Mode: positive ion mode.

{"spectrum": "F1", "precursor_charge": "1+", "selected_ion_mz": 858.7887, "mz_array": [81.0703, 83.0859, 85.1016, 95.0858, 97.1014, 111.1169, 561.5240, 563.5391, 573.4863, 587.5391], "intensity_array": [43, 66, 45, 52, 71, 41, 81, 42, 50, 100], "assignment": ["C6H9+", "C6H11+", "C6H13+", "C7H11+", "C7H13+", "C8H15+", "C37H69O3+", "C37H71O3+", "C37H65O4+", "C39H71O3+"]}
-> Tentative composition C55H104NO5+. Eluted at 17.5 min. CE 25.

{"spectrum": "F2", "precursor_charge": "1+", "selected_ion_mz": 841.7229, "mz_array": [95.0859, 537.4879, 551.5027, 559.4683, 563.5026, 573.4829, 577.5182, 585.4836, 599.4993, 841.7233], "intensity_array": [2, 2, 2, 2, 5, 2, 2, 7, 2, 100], "assignment": ["C7H11+", "C34H65O4+", "", "C34H64NaO4+", "", "", "", "", "", "precursor"]}
-> Ion formula C52H98NaO6+; adduct and structure open. Eluted at 17.5 min. CE 25.

{"spectrum": "F3", "precursor_charge": "1+", "selected_ion_mz": 217.1946, "mz_array": [107.0855, 109.1012, 111.0441, 121.1011, 135.1166, 147.1165, 155.0699, 161.1322, 173.0805, 217.1946], "intensity_array": [7, 7, 10, 12, 18, 8, 30, 12, 26, 100], "assignment": ["C8H11+", "C8H13+", "", "C9H13+ loss of C7H12", "C10H15+ loss of C6H10", "C11H15+ loss of C5H10", "", "C12H17+ loss of C4H8", "", "precursor"]}
-> Ion formula C16H25+; adduct and structure open. Eluted at 17.5 min. CE 25.

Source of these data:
Sample origin: Homo sapiens
Instrument: ABI Sciex 6600 TripleTOF
Run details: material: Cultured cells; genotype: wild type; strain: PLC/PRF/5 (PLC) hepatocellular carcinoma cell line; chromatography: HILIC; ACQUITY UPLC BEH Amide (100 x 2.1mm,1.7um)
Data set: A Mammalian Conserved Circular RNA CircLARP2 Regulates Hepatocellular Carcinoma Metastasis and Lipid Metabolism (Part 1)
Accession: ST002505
